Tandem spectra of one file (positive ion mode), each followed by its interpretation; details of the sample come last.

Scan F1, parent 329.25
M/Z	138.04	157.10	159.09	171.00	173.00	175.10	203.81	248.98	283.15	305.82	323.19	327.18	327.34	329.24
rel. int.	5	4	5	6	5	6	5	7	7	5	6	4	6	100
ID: Tentative composition C20H34NaO2+. Another ion of the same compound would help confirm this. Observed at 575 s.

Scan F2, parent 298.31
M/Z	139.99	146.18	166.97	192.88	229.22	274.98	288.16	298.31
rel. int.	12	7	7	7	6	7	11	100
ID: Tentative composition C19H40NO+. Observed at 596 s.

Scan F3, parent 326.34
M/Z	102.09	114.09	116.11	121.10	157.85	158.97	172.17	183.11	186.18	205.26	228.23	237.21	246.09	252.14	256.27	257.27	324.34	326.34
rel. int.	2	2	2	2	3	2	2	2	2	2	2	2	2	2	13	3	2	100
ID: [M+H]+ of C21H43NO; a weak lead is amylamine-C16:0, CCCCCCCCCCCCCCCC(=O)NCCCCC or something close to it. Observed at 585 s.

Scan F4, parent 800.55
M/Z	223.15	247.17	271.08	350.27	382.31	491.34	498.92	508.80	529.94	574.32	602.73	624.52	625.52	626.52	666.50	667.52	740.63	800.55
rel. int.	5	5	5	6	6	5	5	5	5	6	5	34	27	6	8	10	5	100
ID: Tentative composition C43H78NO12+. Another ion of the same compound would help confirm this. (p = 0.70). Observed at 575 s.

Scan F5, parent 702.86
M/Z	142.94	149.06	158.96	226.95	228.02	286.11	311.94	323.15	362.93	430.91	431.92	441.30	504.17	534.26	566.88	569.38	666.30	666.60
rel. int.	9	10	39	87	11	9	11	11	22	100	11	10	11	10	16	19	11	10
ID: Likely salt cluster ion: C10H6O16F6Na9+. A better scan would help confirm this. (p = 0.89). Observed at 649 s.

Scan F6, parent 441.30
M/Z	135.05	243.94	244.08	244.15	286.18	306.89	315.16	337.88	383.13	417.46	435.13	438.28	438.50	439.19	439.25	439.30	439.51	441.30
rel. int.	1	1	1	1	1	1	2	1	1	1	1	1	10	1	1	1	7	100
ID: Tentative composition C26H42NaO4+. A better scan would help confirm this. Observed at 654 s.

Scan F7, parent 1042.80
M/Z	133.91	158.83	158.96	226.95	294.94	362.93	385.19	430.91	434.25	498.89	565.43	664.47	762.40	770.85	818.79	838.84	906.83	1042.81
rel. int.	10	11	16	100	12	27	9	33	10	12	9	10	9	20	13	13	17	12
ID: Tentative composition C64H109NNaO8+. Another ion of the same compound would help confirm this. Observed at 698 s.

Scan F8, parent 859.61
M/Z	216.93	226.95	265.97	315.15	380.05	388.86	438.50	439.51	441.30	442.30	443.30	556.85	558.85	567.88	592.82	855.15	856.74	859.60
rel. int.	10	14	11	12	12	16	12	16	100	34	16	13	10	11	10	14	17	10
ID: [2M+Na]+ of C26H42O4; a weak lead is Diisononyl phthalate, CC(C)CCCCCCOC(=O)c1ccccc1C(=O)OCCCCCCC(C)C or something close to it. Another ion of the same compound would help confirm this. (p = 0.53). Observed at 674 s.

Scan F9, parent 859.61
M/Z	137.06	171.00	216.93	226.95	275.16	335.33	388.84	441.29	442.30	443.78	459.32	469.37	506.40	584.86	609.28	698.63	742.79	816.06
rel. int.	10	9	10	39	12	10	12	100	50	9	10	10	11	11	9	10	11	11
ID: Ion formula C52H84NaO8+; adduct and structure open. A better scan would help confirm this. (p = 0.96). Observed at 642 s.
Chance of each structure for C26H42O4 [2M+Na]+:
- Diisononyl phthalate, CC(C)CCCCCCOC(=O)c1ccccc1C(=O)OCCCCCCC(C)C 30%
- Bis(3,5,5-trimethylhexyl) phthalate, CC(CCOC(=O)c1ccccc1C(=O)OCCC(C)CC(C)(C)C)CC(C)(C)C 10%
- Dinonyl phthalate, CCCCCCCCCOC(=O)c1ccccc1C(=O)OCCCCCCCCC 9%
- bis(2,4-dimethylheptyl) benzene-1,2-dicarboxylate, CCCC(C)CC(C)COC(=O)c1ccccc1C(=O)OCC(C)CC(C)CCC 7%
- bis(2,6-dimethylheptyl) benzene-1,2-dicarboxylate, CC(C)CCCC(C)COC(=O)c1ccccc1C(=O)OCC(C)CCCC(C)C 3%
- not listed 41%

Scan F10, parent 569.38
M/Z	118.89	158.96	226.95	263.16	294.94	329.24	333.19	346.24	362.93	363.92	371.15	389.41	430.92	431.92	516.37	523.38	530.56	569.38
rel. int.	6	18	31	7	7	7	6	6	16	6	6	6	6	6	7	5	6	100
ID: Tentative composition C33H54NaO6+. Another ion of the same compound would help confirm this. Observed at 613 s.

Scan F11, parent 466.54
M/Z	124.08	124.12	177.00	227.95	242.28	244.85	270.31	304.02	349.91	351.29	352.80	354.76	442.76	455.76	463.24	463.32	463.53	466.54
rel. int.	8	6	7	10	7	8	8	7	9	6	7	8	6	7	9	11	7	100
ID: Tentative composition C32H68N+. A better scan would help confirm this. Observed at 621 s.

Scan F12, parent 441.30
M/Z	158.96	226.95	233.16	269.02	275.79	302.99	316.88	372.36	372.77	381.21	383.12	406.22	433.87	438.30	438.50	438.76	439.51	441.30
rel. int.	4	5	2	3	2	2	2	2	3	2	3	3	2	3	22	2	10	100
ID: Tentative composition C26H42NaO4+. A better scan would help confirm this. Observed at 685 s.

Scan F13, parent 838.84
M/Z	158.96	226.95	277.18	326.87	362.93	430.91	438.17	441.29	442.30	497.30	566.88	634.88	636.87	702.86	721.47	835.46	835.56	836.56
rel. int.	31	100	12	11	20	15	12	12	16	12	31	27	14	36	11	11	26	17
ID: Likely salt cluster ion: C12H8O20F6Na11+. A better scan would help confirm this. (p = 0.90). Observed at 647 s.

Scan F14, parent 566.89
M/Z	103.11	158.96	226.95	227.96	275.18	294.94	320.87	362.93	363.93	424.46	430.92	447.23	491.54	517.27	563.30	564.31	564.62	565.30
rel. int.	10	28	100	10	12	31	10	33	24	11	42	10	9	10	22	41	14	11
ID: Reads as inorganic or metal-containing ion. A better scan would help confirm this. (p = 0.72). Observed at 654 s.

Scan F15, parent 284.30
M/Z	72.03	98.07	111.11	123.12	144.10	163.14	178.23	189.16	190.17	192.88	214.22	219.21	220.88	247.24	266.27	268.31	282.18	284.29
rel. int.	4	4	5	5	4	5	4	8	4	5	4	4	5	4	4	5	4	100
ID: Ion formula C18H38NO+; adduct and structure open. A better scan would help confirm this. Observed at 613 s.

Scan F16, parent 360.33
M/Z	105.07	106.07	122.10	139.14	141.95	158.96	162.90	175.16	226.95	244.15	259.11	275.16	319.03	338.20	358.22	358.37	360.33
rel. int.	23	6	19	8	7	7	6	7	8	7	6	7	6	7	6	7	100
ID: [M+H]+ of C24H41NO; a weak lead is C16 0 N-Acyl 2-phenylethylamine, CCCCCCCCCCCCCCCC(=O)NCCc1ccccc1 or something close to it. Observed at 573 s.

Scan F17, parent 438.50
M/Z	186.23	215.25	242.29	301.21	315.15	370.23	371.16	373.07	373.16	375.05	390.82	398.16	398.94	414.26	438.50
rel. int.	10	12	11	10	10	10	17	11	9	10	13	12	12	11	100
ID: Tentative composition C30H64N+. A better scan would help confirm this. Observed at 709 s.

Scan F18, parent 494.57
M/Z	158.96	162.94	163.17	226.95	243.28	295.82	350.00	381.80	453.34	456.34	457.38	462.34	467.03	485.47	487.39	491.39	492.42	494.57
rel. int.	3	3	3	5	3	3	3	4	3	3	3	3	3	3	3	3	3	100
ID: Tentative composition C34H72N+. A better scan would help confirm this. Observed at 624 s.

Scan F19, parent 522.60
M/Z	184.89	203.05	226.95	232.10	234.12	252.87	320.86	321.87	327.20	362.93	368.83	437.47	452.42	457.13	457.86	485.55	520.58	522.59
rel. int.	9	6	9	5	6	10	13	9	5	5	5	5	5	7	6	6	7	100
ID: Tentative composition C36H76N+. A better scan would help confirm this. Observed at 662 s.

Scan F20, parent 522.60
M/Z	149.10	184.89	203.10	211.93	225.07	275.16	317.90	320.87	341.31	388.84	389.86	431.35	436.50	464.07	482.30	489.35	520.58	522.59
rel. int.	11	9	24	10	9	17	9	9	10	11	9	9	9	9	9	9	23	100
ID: Tentative composition C36H76N+. Observed at 631 s.

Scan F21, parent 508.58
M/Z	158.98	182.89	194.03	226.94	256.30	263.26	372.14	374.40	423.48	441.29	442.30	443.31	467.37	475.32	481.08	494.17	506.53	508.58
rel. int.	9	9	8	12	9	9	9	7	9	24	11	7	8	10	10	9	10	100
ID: Tentative composition C35H74N+. A better scan would help confirm this. Observed at 695 s.

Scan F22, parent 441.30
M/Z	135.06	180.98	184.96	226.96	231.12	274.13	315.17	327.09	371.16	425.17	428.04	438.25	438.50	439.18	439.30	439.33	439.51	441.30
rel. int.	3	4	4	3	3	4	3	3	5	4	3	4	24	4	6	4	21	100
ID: Tentative composition C26H42NaO4+. A better scan would help confirm this. Observed at 714 s.

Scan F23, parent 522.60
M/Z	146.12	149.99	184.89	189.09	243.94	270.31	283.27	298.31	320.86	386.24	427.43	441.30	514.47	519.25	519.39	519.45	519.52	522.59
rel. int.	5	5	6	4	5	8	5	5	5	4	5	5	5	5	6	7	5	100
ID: Tentative composition C36H76N+. Observed at 693 s.

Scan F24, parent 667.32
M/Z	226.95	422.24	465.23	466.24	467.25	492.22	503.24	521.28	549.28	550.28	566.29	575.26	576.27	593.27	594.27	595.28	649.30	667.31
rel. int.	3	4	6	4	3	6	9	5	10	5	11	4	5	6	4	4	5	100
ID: Tentative composition C38H43N4O7+. A better scan would help confirm this. (p = 0.58). Observed at 596 s.
Chance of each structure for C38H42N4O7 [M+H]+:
- C=Cc1c(C)c2cc3nc(c4c5nc(cc6[nH]c(cc1[nH]2)c(C)c6CC)C(C)=C5C(=O)OC4(O)C(=O)OCC)C(CCC(=O)OCC)C3C 24%
- COC(=O)CCC1=C(C)C2=NC1=CC1=NC(=Cc3[nH]c(c(=C(C)O)c3C)=CC3=NC(=C2)C(CCC(=O)OC)=C3C)C(C)=C1CCC(=O)OC 3%
- not listed 73%

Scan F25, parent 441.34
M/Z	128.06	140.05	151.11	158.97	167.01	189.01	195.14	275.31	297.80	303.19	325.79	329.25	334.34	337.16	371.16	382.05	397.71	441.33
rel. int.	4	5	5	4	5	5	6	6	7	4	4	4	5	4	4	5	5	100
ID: Tentative composition C27H46NaO3+. Another ion of the same compound would help confirm this. Observed at 598 s.

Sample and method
Species: Cyanobacteria
Instrument: maXis
Preparation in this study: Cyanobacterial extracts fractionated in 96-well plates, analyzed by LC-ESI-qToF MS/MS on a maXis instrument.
Sample: method: LC-ESI-qToF MS/MS, maXis
Study: Cyanobacteria
MassIVE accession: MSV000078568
